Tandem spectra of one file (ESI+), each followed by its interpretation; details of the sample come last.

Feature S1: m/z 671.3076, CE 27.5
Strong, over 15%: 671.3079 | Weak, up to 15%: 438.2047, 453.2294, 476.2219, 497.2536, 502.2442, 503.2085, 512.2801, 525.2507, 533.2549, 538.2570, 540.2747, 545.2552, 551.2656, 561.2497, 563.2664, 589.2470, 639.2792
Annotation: Likely formula C37H42N4O8 ([M+H]+, ion C37H43N4O8+). Confidence 0.92.
Possible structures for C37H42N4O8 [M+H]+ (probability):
  0.10 CCC1c2cc3[nH]c(c(C(=O)C(=O)OC)c4nc(cc5[nH]c(cc(n2)C1C)c(C(C)=O)c5C)C(C)C4CCC(=O)OC)c(C(=O)OC)c3C
  0.90 something else
Assigned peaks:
  476.2219 C32H30NO3+
  497.2536 C29H37O7+
  502.2442 C27H36NO8+
  503.2085 C30H31O7+
  512.2801 C33H38NO4+
  525.2507 C31H33N4O4+
  540.2747 C34H38NO5+
  671.3079 C37H43N4O8+ precursor

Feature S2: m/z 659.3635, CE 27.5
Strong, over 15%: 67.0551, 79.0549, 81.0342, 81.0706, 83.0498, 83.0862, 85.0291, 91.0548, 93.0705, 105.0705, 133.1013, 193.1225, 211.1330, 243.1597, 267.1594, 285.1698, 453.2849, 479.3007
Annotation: Likely formula C33H54O13 ([M+H]+, ion C33H55O13+). Confidence 0.84.
Assigned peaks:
  67.0551 C5H7+
  79.0549 C6H7+
  81.0342 C5H5O+
  81.0706 C6H9+
  83.0498 C5H7O+
  83.0862 C6H11+
  85.0291 C4H5O2+
  91.0548 C7H7+
  93.0705 C7H9+
  105.0705 C8H9+
  133.1013 C10H13+
  193.1225 C12H17O2+
  211.1330 C12H19O3+
  243.1597 C13H23O4+
  267.1594 C15H23O4+
  285.1698 C15H25O5+
  453.2849 C25H41O7+
  479.3007 C27H43O7+

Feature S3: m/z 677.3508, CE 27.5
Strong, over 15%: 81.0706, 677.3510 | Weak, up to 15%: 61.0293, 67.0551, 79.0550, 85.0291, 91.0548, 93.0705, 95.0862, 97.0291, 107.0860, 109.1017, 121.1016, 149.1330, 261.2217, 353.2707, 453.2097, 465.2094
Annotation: Tentative composition C34H54NaO12+. Confidence 0.63.
Assigned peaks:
  61.0293 C2H5O2+
  67.0551 C5H7+
  79.0550 C6H7+
  81.0706 C6H9+
  85.0291 C4H5O2+
  91.0548 C7H7+
  93.0705 C7H9+
  95.0862 C7H11+
  97.0291 C5H5O2+
  107.0860 C8H11+
  109.1017 C8H13+
  121.1016 C9H13+
  149.1330 C11H17+
  261.2217 C18H29O+
  453.2097 C21H34NaO9+
  465.2094 C22H34NaO9+
  677.3510 C34H54NaO12+ precursor

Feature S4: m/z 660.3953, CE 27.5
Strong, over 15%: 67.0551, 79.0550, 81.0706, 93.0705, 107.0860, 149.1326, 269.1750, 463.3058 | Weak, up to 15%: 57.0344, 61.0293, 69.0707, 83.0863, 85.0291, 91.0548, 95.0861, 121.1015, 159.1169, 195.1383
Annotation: Likely formula C33H54O12 ([M+NH4]+, ion C33H58NO12+). Confidence 0.81.
Assigned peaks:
  57.0344 C3H5O+
  61.0293 C2H5O2+
  67.0551 C5H7+
  69.0707 C5H9+
  79.0550 C6H7+
  81.0706 C6H9+
  83.0863 C6H11+
  85.0291 C4H5O2+
  91.0548 C7H7+
  93.0705 C7H9+
  95.0861 C7H11+
  107.0860 C8H11+
  121.1015 C9H13+
  149.1326 C11H17+
  159.1169 C12H15+
  195.1383 C12H19O2+
  269.1750 C15H25O4+
  463.3058 C27H43O6+

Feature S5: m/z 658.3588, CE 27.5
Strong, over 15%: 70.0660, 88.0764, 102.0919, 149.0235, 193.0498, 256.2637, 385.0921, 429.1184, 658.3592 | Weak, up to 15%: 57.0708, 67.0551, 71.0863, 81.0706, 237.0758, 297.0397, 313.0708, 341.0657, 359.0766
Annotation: Tentative formulas, best first: C36H52NO10+, score 0.63. Under C36H52NO10+: main product ions: 429.1184 C22H21O9+, 385.0921 C20H17O8+, 359.0766 C18H15O8+, 341.0657 C18H13O7+, 313.0708 C17H13O6+, 297.0397 C16H9O6+, 256.2637 C16H34NO+, 237.0758 C12H13O5+, 193.0498 C10H9O4+, 149.0235 C8H5O3+, 81.0706 C6H9+, 71.0863 C5H11+, 67.0551 C5H7+, 57.0708 C4H9+.

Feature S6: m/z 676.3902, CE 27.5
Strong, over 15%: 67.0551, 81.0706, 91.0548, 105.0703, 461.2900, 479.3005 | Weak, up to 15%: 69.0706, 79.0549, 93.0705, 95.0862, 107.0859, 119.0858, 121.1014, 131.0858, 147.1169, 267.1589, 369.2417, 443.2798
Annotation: Likely formula C33H54O13 ([M+NH4]+, ion C33H58NO13+). Confidence 0.77.
Assigned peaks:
  67.0551 C5H7+
  69.0706 C5H9+
  79.0549 C6H7+
  81.0706 C6H9+
  91.0548 C7H7+
  93.0705 C7H9+
  95.0862 C7H11+
  105.0703 C8H9+
  107.0859 C8H11+
  119.0858 C9H11+
  121.1014 C9H13+
  131.0858 C10H11+
  147.1169 C11H15+
  267.1589 C15H23O4+
  479.3005 C27H43O7+

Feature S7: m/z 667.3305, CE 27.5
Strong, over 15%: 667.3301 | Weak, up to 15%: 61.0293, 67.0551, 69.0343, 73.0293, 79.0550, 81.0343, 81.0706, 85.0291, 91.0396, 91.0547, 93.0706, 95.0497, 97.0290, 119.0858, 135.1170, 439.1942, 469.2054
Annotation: Likely formula C32H52O13 ([M+Na]+, ion C32H52NaO13+). Confidence 0.80.
Assigned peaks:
  61.0293 C2H5O2+
  67.0551 C5H7+
  69.0343 C4H5O+
  73.0293 C3H5O2+
  79.0550 C6H7+
  81.0343 C5H5O+
  81.0706 C6H9+
  85.0291 C4H5O2+
  91.0396 C3H7O3+
  91.0547 C7H7+
  93.0706 C7H9+
  95.0497 C6H7O+
  97.0290 C5H5O2+
  119.0858 C9H11+
  135.1170 C10H15+
  439.1942 C20H32NaO9+
  469.2054 C21H34NaO10+
  667.3301 C32H52NaO13+ precursor

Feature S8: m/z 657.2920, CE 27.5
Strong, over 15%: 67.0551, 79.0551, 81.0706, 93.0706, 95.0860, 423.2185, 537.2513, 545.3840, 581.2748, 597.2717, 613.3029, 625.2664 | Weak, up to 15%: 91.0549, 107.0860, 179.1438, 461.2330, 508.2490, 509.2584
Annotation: Likely formula C36H40N4O8 ([M+H]+, ion C36H41N4O8+). Likely class: Tetrapyrroles and derivatives. Confidence 0.76.
Assigned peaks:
  67.0551 C5H7+
  79.0551 C6H7+
  81.0706 C6H9+
  91.0549 C7H7+
  93.0706 C7H9+
  95.0860 C7H11+
  107.0860 C8H11+
  179.1438 C12H19O+
  508.2490 C33H34NO4+
  509.2584 C33H35NO4+•
  537.2513 C32H33N4O4+
  597.2717 C34H37N4O6+
  613.3029 C35H41N4O6+
  625.2664 C35H37N4O7+

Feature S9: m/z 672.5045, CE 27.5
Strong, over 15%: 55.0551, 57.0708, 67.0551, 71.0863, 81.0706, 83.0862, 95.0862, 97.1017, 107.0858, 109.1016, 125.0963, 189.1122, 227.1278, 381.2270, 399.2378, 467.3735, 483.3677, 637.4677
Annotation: Tentative composition C37H70NO9+.
Assigned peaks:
  55.0551 C4H7+
  57.0708 C4H9+
  67.0551 C5H7+
  71.0863 C5H11+
  81.0706 C6H9+
  83.0862 C6H11+
  95.0862 C7H11+
  97.1017 C7H13+
  107.0858 C8H11+
  109.1016 C8H13+
  125.0963 C8H13O+
  189.1122 C9H17O4+
  227.1278 C12H19O4+
  399.2378 C21H35O7+
  467.3735 C28H51O5+
  483.3677 C28H51O6+
  637.4677 C37H65O8+

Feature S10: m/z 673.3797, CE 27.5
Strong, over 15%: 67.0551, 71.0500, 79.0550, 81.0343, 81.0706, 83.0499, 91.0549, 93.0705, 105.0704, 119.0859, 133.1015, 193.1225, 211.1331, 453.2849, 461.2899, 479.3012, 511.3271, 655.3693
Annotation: Tentative composition C34H57O13+. Confidence 0.69.
Assigned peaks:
  67.0551 C5H7+
  71.0500 C4H7O+
  79.0550 C6H7+
  81.0343 C5H5O+
  81.0706 C6H9+
  83.0499 C5H7O+
  91.0549 C7H7+
  93.0705 C7H9+
  105.0704 C8H9+
  119.0859 C9H11+
  133.1015 C10H13+
  193.1225 C12H17O2+
  211.1331 C12H19O3+
  453.2849 C25H41O7+
  461.2899 C27H41O6+
  479.3012 C27H43O7+
  511.3271 C28H47O8+
  655.3693 C34H55O12+

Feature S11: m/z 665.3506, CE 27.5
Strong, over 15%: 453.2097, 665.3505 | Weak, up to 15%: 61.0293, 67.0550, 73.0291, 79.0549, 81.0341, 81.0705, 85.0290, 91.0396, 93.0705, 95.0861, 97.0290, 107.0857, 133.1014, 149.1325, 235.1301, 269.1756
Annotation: Likely formula C33H54O12 ([M+Na]+, ion C33H54NaO12+). Confidence 0.78.
Assigned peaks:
  61.0293 C2H5O2+
  67.0550 C5H7+
  73.0291 C3H5O2+
  79.0549 C6H7+
  81.0341 C5H5O+
  81.0705 C6H9+
  85.0290 C4H5O2+
  91.0396 C3H7O3+
  93.0705 C7H9+
  95.0861 C7H11+
  97.0290 C5H5O2+
  107.0857 C8H11+
  133.1014 C10H13+
  149.1325 C11H17+
  235.1301 C12H20NaO3+
  269.1756 C15H25O4+
  453.2097 C21H34NaO9+
  665.3505 C33H54NaO12+ precursor

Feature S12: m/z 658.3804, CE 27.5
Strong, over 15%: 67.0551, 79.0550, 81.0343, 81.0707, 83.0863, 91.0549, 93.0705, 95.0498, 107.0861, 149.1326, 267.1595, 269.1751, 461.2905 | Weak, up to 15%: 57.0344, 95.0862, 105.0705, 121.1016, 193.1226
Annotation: A weak lead: MGDG 24:5;O2, C33H52O12, [M+NH4]+. Confidence 0.54.
Assigned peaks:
  57.0344 C3H5O+
  67.0551 C5H7+
  79.0550 C6H7+
  81.0343 C5H5O+
  81.0707 C6H9+
  83.0863 C6H11+
  91.0549 C7H7+
  93.0705 C7H9+
  95.0498 C6H7O+
  95.0862 C7H11+
  105.0705 C8H9+
  107.0861 C8H11+
  121.1016 C9H13+
  149.1326 C11H17+
  193.1226 C12H17O2+
  267.1595 C15H23O4+
  269.1751 C15H25O4+
  461.2905 C27H41O6+

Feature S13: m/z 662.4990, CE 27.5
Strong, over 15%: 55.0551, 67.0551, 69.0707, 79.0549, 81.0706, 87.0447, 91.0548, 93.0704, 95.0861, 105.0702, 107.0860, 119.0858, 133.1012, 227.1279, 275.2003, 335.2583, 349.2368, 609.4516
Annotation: Tentative composition C39H68NO7+. Confidence 0.59.
Assigned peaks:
  55.0551 C4H7+
  67.0551 C5H7+
  69.0707 C5H9+
  79.0549 C6H7+
  81.0706 C6H9+
  87.0447 C4H7O2+
  91.0548 C7H7+
  93.0704 C7H9+
  95.0861 C7H11+
  105.0702 C8H9+
  107.0860 C8H11+
  119.0858 C9H11+
  133.1012 C10H13+
  227.1279 C12H19O4+
  275.2003 C18H27O2+
  335.2583 C21H35O3+
  609.4516 C39H61O5+

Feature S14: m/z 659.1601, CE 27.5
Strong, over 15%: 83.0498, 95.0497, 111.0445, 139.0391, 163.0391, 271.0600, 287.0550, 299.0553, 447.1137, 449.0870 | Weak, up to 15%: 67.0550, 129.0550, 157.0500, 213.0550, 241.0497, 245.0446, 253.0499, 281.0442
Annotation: Tentative composition C31H31O16+. Confidence 0.71.
Assigned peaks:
  67.0550 C5H7+
  83.0498 C5H7O+
  95.0497 C6H7O+
  111.0445 C6H7O2+
  129.0550 C6H9O3+
  139.0391 C7H7O3+
  157.0500 C7H9O4+
  163.0391 C9H7O3+
  213.0550 C13H9O3+
  241.0497 C14H9O4+
  245.0446 C13H9O5+
  253.0499 C15H9O4+
  271.0600 C15H11O5+
  281.0442 C16H9O5+
  287.0550 C15H11O6+
  299.0553 C16H11O6+
  447.1137 C18H23O13+
  449.0870 C24H17O9+

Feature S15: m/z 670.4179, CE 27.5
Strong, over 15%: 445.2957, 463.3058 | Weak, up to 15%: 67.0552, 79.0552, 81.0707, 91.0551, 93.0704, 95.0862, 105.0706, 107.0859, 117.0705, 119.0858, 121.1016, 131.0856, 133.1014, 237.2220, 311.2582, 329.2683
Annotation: By mass alone: 133.1014 C10H13+, 131.0856 C10H11+, 121.1016 C9H13+, 119.0858 C9H11+, 117.0705 C9H9+, 107.0859 C8H11+, 105.0706 C8H9+, 95.0862 C7H11+, 93.0704 C7H9+. Tentative formulas, best first: C35H60NO11+, score 0.10.

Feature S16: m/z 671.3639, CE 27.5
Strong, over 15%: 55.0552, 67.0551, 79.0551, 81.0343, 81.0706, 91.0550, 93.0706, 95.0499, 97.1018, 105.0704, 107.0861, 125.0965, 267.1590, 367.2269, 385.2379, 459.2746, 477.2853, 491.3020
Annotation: Likely formula C34H54O13 ([M+H]+, ion C34H55O13+). Confidence 0.76.
Assigned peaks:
  55.0552 C4H7+
  67.0551 C5H7+
  79.0551 C6H7+
  81.0343 C5H5O+
  81.0706 C6H9+
  91.0550 C7H7+
  93.0706 C7H9+
  95.0499 C6H7O+
  97.1018 C7H13+
  105.0704 C8H9+
  107.0861 C8H11+
  125.0965 C8H13O+
  267.1590 C15H23O4+
  367.2269 C24H31O3+
  385.2379 C24H33O4+
  459.2746 C27H39O6+
  477.2853 C27H41O7+
  491.3020 C28H43O7+

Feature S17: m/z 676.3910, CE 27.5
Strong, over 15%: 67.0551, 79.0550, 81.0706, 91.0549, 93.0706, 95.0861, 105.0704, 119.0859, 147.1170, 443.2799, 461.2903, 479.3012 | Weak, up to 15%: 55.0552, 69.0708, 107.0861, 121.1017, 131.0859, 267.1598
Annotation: Likely formula C33H54O13 ([M+NH4]+, ion C33H58NO13+). Confidence 0.77.
Assigned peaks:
  55.0552 C4H7+
  67.0551 C5H7+
  69.0708 C5H9+
  79.0550 C6H7+
  81.0706 C6H9+
  91.0549 C7H7+
  93.0706 C7H9+
  95.0861 C7H11+
  105.0704 C8H9+
  107.0861 C8H11+
  119.0859 C9H11+
  121.1017 C9H13+
  131.0859 C10H11+
  147.1170 C11H15+
  267.1598 C15H23O4+
  479.3012 C27H43O7+

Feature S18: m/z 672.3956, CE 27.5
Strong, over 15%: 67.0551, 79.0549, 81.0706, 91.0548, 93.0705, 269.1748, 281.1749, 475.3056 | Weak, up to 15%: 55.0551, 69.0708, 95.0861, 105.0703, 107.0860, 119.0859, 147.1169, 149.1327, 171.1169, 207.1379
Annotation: Likely formula C34H54O12 ([M+NH4]+, ion C34H58NO12+). Confidence 0.87.
Assigned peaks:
  55.0551 C4H7+
  67.0551 C5H7+
  69.0708 C5H9+
  79.0549 C6H7+
  81.0706 C6H9+
  91.0548 C7H7+
  93.0705 C7H9+
  95.0861 C7H11+
  105.0703 C8H9+
  107.0860 C8H11+
  119.0859 C9H11+
  147.1169 C11H15+
  149.1327 C11H17+
  171.1169 C13H15+
  207.1379 C13H19O2+
  269.1748 C15H25O4+
  281.1749 C16H25O4+
  475.3056 C28H43O6+

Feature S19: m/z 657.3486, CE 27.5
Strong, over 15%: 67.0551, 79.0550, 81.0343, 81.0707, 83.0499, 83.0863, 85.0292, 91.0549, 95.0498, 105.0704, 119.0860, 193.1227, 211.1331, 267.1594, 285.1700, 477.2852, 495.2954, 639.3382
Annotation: Likely formula C33H52O13 ([M+H]+, ion C33H53O13+). Confidence 0.75.
Assigned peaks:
  67.0551 C5H7+
  79.0550 C6H7+
  81.0343 C5H5O+
  81.0707 C6H9+
  83.0499 C5H7O+
  83.0863 C6H11+
  85.0292 C4H5O2+
  91.0549 C7H7+
  95.0498 C6H7O+
  105.0704 C8H9+
  119.0860 C9H11+
  193.1227 C12H17O2+
  211.1331 C12H19O3+
  267.1594 C15H23O4+
  285.1700 C15H25O5+
  477.2852 C27H41O7+
  495.2954 C27H43O8+
  639.3382 C33H51O12+

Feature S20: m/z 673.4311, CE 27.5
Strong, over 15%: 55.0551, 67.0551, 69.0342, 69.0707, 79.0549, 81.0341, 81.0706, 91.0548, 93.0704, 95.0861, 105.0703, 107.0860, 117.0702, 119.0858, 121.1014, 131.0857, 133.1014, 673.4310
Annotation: By mass alone: 133.1014 C10H13+, 131.0857 C10H11+, 121.1014 C9H13+, 119.0858 C9H11+, 117.0702 C9H9+, 107.0860 C8H11+, 105.0703 C8H9+, 95.0861 C7H11+, 93.0704 C7H9+, 91.0548 C7H7+, 81.0341 C5H5O+.

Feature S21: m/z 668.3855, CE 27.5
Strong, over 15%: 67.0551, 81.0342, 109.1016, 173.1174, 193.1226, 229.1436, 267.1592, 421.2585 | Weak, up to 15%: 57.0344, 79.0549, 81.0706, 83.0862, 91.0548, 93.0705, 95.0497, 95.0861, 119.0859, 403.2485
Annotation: Likely formula C31H54O14 ([M+NH4]+, ion C31H58NO14+). Confidence 0.76.
Assigned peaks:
  57.0344 C3H5O+
  67.0551 C5H7+
  79.0549 C6H7+
  81.0342 C5H5O+
  81.0706 C6H9+
  83.0862 C6H11+
  91.0548 C7H7+
  93.0705 C7H9+
  95.0497 C6H7O+
  95.0861 C7H11+
  109.1016 C8H13+
  119.0859 C9H11+
  173.1174 C9H17O3+
  193.1226 C12H17O2+
  229.1436 C12H21O4+
  267.1592 C15H23O4+

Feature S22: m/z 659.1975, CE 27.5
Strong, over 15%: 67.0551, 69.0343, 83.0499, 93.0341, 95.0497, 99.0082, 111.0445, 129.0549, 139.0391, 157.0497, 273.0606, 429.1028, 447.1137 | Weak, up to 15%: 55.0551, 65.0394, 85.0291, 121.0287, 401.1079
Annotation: By mass alone: 157.0497 C7H9O4+, 139.0391 C7H7O3+, 129.0549 C6H9O3+, 111.0445 C6H7O2+, 99.0082 C4H3O3+, 95.0497 C6H7O+, 93.0341 C6H5O+, 85.0291 C4H5O2+.

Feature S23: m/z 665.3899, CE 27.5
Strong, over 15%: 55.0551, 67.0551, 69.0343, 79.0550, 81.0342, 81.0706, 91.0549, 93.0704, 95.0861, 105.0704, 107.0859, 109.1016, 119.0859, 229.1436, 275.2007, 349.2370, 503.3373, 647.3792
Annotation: Tentative composition C36H57O11+. Confidence 0.81.
Assigned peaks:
  55.0551 C4H7+
  67.0551 C5H7+
  69.0343 C4H5O+
  79.0550 C6H7+
  81.0342 C5H5O+
  81.0706 C6H9+
  91.0549 C7H7+
  93.0704 C7H9+
  95.0861 C7H11+
  105.0704 C8H9+
  107.0859 C8H11+
  109.1016 C8H13+
  119.0859 C9H11+
  229.1436 C12H21O4+
  275.2007 C18H27O2+
  349.2370 C21H33O4+
  503.3373 C30H47O6+
  647.3792 C36H55O10+

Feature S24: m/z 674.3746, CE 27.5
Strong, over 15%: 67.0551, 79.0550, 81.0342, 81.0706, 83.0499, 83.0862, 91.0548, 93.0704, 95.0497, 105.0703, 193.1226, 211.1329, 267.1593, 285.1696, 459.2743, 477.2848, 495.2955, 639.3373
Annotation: Likely formula C33H52O13 ([M+NH4]+, ion C33H56NO13+). Confidence 0.89.
Assigned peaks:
  67.0551 C5H7+
  79.0550 C6H7+
  81.0342 C5H5O+
  81.0706 C6H9+
  83.0499 C5H7O+
  83.0862 C6H11+
  91.0548 C7H7+
  93.0704 C7H9+
  95.0497 C6H7O+
  105.0703 C8H9+
  193.1226 C12H17O2+
  211.1329 C12H19O3+
  267.1593 C15H23O4+
  285.1696 C15H25O5+
  477.2848 C27H41O7+
  495.2955 C27H43O8+
  639.3373 C33H51O12+

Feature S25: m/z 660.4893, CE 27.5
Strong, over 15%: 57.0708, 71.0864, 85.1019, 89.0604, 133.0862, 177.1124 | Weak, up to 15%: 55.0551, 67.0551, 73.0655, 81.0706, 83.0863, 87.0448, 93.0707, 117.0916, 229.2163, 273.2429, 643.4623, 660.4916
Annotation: Tentatively CCCCCCCCCCOCCOCCOCCOCCOCCOCCOCCOCCOCCOCCOCCO or a related isomer (C32H66O12, [M+NH4]+). Confidence 0.58.
Possible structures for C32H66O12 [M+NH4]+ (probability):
  0.58 CCCCCCCCCCOCCOCCOCCOCCOCCOCCOCCOCCOCCOCCOCCO
  0.42 something else
Assigned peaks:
  55.0551 C4H7+
  57.0708 C4H9+
  67.0551 C5H7+
  71.0864 C5H11+
  73.0655 C4H9O+
  81.0706 C6H9+
  83.0863 C6H11+
  85.1019 C6H13+
  87.0448 C4H7O2+
  89.0604 C4H9O2+
  93.0707 C7H9+
  117.0916 C6H13O2+
  133.0862 C6H13O3+
  177.1124 C8H17O4+
  229.2163 C14H29O2+
  273.2429 C16H33O3+
  643.4623 C32H67O12+
  660.4916 C32H70NO12+ precursor

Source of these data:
Organism listed for the study: Biancaea decapetala
Instrument: Q Exactive
Project: Reference metabolome of Biancaea decapetala, several tissues, redundant spectra removed
